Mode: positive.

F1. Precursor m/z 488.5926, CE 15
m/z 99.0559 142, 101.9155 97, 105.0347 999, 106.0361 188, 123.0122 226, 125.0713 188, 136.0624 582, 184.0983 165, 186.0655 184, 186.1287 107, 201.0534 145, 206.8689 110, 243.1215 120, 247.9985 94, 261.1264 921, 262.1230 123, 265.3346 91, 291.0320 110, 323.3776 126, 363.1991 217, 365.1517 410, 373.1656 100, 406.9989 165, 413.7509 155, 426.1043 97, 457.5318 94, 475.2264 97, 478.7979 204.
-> Likely multiply charged ion. Another ion of the same compound would help confirm this. Confidence 0.90. Retention time: 434 s.

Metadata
Instrument: Waters SYNAPT G2-S
